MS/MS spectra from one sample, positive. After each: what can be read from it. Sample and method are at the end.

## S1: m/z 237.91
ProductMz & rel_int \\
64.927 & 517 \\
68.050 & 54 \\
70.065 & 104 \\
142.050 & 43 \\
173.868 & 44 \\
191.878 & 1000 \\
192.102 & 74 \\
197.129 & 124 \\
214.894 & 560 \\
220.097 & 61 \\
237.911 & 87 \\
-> Reads as inorganic or metal-containing ion. RT = 4.7 min

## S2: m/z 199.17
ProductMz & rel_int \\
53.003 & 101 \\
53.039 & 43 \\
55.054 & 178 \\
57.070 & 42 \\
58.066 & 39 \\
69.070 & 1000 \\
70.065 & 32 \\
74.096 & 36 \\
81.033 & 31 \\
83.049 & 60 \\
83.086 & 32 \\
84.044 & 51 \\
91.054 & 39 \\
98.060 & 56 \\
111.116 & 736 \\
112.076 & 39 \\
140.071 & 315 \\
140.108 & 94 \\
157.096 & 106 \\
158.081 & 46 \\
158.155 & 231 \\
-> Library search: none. No formula scored well. Low-mass fragments fit 111.116 C8H15+, 83.049 C5H7O+, 69.070 C5H9+, 55.054 C4H7+. RT = 4.7 min

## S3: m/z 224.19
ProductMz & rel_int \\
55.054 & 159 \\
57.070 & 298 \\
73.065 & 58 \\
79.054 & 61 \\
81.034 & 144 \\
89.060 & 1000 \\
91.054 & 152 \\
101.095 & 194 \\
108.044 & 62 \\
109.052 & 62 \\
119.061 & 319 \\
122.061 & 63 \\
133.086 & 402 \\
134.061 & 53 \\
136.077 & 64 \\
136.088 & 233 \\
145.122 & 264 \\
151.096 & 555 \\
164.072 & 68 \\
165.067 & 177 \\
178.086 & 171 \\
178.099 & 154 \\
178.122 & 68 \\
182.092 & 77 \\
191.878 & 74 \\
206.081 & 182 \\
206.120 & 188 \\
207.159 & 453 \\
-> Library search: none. No formula scored well. RT = 4.7 min

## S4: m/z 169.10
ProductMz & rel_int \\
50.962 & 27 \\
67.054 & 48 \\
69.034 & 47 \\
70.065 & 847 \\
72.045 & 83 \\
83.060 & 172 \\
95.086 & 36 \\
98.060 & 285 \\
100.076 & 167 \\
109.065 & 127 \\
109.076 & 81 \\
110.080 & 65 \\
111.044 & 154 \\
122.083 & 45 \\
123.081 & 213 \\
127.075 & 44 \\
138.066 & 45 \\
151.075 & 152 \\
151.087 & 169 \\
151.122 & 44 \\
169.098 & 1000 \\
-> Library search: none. No formula scored well. Low-mass fragments fit 67.054 C5H7+. RT = 4.8 min

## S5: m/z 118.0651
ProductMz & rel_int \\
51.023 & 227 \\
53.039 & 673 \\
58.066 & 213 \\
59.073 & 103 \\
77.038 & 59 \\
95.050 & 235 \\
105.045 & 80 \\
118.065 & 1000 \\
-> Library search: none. No formula scored well. Low-mass fragments fit 77.038 C6H5+, 53.039 C4H5+, 51.023 C4H3+. RT = 4.7 min

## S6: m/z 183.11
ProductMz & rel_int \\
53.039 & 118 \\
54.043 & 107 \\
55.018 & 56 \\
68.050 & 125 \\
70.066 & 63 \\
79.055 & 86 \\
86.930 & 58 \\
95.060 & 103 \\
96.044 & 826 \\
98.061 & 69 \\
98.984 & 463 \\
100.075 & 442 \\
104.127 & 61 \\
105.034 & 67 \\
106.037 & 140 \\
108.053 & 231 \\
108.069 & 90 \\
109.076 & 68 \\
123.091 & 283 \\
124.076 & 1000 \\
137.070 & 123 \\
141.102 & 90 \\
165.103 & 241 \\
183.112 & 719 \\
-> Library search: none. No formula scored well. Low-mass fragments fit 141.102 C7H13N2O+, 109.076 C6H9N2+, 100.075 C5H10NO+, 70.066 C4H8N+. RT = 4.8 min

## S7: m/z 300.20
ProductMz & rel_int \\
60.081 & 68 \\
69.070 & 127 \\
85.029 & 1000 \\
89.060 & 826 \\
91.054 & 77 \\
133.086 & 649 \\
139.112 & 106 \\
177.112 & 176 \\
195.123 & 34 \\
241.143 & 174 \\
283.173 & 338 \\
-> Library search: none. No formula scored well. Low-mass fragments fit 91.054 C7H7+, 89.060 C4H9O2+, 85.029 C4H5O2+, 69.070 C5H9+, 60.081 C3H10N+. Possible markers: 89.060 (polyethylene glycol unit), 85.029 (the acylcarnitine marker). RT = 4.7 min

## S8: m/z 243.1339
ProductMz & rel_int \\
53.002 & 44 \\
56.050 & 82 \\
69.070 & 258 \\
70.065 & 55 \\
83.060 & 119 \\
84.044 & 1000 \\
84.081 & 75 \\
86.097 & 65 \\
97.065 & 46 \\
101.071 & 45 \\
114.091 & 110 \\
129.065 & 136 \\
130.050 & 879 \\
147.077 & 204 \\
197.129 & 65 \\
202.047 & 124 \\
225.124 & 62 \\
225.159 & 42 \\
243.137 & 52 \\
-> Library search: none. No formula scored well. Low-mass fragments fit 147.077 C5H11N2O3+, 130.050 C5H8NO3+, 129.065 C5H9N2O2+, 114.091 C6H12NO+, 86.097 C5H12N+, 84.081 C5H10N+, 84.044 C4H6NO+, 83.060 C4H7N2+, 70.065 C4H8N+, 69.070 C5H9+, 56.050 C3H6N+. Possible markers: 84.044 (glutamate or glutamine fragment). RT = 4.8 min

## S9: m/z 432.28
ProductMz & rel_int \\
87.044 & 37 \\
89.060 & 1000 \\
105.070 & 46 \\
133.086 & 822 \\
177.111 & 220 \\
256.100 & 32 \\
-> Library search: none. No formula scored well. Low-mass fragments fit 133.086 C6H13O3+, 89.060 C4H9O2+. Possible markers: 133.086 (polyethylene glycol unit), 89.060 (polyethylene glycol unit). RT = 4.7 min

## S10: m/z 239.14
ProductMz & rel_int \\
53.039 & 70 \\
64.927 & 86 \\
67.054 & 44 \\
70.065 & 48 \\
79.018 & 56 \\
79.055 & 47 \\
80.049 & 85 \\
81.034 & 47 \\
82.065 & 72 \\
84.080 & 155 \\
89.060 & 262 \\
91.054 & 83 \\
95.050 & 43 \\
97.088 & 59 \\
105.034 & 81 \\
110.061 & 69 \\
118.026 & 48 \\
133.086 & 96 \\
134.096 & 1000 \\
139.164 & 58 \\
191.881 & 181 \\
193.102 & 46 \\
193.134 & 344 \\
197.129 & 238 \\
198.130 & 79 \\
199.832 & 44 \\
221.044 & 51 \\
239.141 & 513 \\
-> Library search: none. No formula scored well. Low-mass fragments fit 134.096 C9H12N+, 133.086 C6H13O3+, 91.054 C7H7+, 89.060 C4H9O2+, 84.080 C5H10N+, 82.065 C5H8N+, 80.049 C5H6N+, 79.018 C5H3O+, 53.039 C4H5+. Possible markers: 89.060 (polyethylene glycol unit), 84.080 (lysine or pipecolate immonium). RT = 4.8 min

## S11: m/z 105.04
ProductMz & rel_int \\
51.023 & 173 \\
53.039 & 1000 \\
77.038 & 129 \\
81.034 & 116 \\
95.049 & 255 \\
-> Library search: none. No formula scored well. RT = 4.8 min

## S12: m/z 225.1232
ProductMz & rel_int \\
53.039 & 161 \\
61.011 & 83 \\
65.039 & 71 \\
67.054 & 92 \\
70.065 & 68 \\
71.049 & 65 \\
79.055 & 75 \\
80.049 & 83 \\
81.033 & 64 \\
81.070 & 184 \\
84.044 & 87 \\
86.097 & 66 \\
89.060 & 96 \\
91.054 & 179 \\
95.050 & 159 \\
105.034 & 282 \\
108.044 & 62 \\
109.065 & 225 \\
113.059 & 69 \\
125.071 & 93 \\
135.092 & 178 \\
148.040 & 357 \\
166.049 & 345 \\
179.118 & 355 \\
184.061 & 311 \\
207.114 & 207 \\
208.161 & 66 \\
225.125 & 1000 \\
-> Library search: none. No formula scored well. Low-mass fragments fit 135.092 C8H11N2+, 125.071 C6H9N2O+, 109.065 C7H9O+, 108.044 C6H6NO+, 95.050 C6H7O+, 91.054 C7H7+, 89.060 C4H9O2+, 86.097 C5H12N+, 84.044 C4H6NO+, 81.070 C6H9+, 80.049 C5H6N+, 79.055 C6H7+, 71.049 C4H7O+, 70.065 C4H8N+, 67.054 C5H7+, 65.039 C5H5+, 53.039 C4H5+. Possible markers: 91.054 (benzyl or tropylium), 89.060 (polyethylene glycol unit), 86.097 (leucine or isoleucine immonium). RT = 4.8 min

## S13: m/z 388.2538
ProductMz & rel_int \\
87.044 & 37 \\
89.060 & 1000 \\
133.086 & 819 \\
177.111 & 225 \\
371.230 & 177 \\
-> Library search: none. No formula scored well. Low-mass fragments fit 133.086 C6H13O3+, 89.060 C4H9O2+. Possible markers: 133.086 (polyethylene glycol unit), 89.060 (polyethylene glycol unit). RT = 4.8 min

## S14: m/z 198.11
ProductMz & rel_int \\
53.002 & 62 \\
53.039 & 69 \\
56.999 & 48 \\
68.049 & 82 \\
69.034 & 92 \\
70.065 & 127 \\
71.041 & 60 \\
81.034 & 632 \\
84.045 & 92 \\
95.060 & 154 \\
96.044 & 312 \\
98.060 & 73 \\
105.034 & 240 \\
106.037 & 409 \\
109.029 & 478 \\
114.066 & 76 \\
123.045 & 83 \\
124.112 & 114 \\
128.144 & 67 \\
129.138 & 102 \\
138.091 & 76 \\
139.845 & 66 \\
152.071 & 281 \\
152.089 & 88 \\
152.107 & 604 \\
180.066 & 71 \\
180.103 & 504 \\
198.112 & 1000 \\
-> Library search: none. No formula scored well. Low-mass fragments fit 70.065 C4H8N+. Possible markers: 70.065 (proline immonium). RT = 4.9 min

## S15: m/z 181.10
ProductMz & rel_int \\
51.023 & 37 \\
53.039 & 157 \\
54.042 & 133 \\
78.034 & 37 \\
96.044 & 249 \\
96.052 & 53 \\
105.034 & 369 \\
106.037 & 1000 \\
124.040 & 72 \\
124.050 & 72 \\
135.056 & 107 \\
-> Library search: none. No formula scored well. RT = 4.8 min

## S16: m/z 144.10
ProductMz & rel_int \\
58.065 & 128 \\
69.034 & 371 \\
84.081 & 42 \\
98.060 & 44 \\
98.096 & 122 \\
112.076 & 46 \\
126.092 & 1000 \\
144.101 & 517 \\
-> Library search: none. No formula scored well. Low-mass fragments fit 98.096 C6H12N+. RT = 4.7 min

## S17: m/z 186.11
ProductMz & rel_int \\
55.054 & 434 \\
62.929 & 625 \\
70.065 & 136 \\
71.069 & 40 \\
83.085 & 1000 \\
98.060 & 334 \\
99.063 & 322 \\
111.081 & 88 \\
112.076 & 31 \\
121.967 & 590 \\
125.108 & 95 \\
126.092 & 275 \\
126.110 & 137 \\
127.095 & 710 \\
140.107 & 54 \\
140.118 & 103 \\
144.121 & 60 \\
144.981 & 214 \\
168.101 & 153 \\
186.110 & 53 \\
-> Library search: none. No formula scored well. Low-mass fragments fit 140.118 C7H14N3+. RT = 4.8 min

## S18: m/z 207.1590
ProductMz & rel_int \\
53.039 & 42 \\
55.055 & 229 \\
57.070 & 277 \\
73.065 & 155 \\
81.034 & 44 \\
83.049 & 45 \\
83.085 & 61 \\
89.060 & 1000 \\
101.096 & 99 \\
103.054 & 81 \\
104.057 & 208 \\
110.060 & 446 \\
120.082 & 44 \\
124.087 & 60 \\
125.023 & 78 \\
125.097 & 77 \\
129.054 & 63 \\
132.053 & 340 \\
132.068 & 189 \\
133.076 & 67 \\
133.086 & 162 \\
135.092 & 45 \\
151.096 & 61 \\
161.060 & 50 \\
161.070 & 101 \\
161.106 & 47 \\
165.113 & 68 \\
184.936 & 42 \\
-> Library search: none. No formula scored well. Low-mass fragments fit 165.113 C8H13N4+, 133.086 C6H13O3+, 133.076 C8H9N2+, 124.087 C6H10N3+, 101.096 C6H13O+, 89.060 C4H9O2+, 73.065 C4H9O+, 57.070 C4H9+. Possible markers: 133.086 (polyethylene glycol unit), 89.060 (polyethylene glycol unit). RT = 4.8 min

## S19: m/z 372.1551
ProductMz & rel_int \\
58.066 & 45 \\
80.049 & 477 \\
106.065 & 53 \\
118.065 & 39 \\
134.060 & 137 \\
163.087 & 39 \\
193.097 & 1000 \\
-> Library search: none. No formula scored well. Low-mass fragments fit 106.065 C7H8N+, 80.049 C5H6N+. RT = 4.7 min

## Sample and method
Species: Homo sapiens
MS platform: Q Exactive
Study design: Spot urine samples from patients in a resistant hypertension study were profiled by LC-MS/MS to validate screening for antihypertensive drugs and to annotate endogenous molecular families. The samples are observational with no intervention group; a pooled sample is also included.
Run details: material: urine; method: pHILIC, Q Exactive, positive mode MS/MS; smoking: ExSmoker; extract: chloroform/methanol/water (1:3:1); clinical group: resistant hypertension patients
Dataset: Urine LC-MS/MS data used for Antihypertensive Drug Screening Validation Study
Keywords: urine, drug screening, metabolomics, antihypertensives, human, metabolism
